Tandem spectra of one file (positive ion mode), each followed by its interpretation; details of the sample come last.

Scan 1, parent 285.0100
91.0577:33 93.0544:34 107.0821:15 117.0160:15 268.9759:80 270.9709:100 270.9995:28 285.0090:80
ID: Likely inorganic or metal-containing ion. Retention time: 1067 s.

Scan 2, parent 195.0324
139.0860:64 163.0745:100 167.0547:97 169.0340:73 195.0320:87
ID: Likely siloxane background ion. A better scan would help confirm this. Retention time: 1070 s.

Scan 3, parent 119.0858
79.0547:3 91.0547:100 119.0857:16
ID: Ion formula probably C9H11+. Retention time: 1070 s.
Chance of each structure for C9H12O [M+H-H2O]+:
- 2-Phenyl-2-propanol, CC(C)(O)c1ccccc1: 30%
- other: 70%
Annotated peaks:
- 119.0857 = precursor
- 91.0547 = C7H7+ (loss of C2H4)

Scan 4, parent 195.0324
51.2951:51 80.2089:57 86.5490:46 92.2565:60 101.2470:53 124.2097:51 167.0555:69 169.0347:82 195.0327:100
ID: Likely siloxane background ion. Retention time: 1065 s.

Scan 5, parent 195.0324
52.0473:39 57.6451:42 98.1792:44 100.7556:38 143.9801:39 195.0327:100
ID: Likely siloxane background ion. A better scan would help confirm this. Retention time: 1076 s.

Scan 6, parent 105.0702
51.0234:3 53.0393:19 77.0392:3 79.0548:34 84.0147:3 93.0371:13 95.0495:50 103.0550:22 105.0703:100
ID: The ion is C8H9+. Retention time: 1072 s.

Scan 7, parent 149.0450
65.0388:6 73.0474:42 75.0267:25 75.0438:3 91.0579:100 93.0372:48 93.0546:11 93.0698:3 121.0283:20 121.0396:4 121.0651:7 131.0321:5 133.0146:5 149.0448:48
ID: Low-mass fragments fit 93.0546 C3H9O3+. Retention time: 1064 s.

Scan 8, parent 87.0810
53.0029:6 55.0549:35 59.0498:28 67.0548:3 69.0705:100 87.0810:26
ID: Likely formula C5H10O ([M+H]+, ion C5H11O+). Retention time: 1070 s.
Chance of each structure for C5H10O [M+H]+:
- Pentanal, CCCCC=O: 20%
- Cyclopentanol, OC1CCCC1: 6%
- 1-Penten-3-ol, C=CC(O)CC: 5%
- Tetrahydropyran, C1CCOCC1: 5%
- other: 64%
Annotated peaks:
- 87.0810 = precursor
- 69.0705 = C5H9+ (loss of H2O)
- 59.0498 = C3H7O+ (loss of C2H4)
- 55.0549 = C4H7+ (loss of CH4O)

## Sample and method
Organism: Escherichia coli
Instrument: Q Exactive HF
Preparation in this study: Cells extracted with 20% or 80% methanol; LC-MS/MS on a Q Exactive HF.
Extract: 80% methanol
Genotype: wild type
Dataset: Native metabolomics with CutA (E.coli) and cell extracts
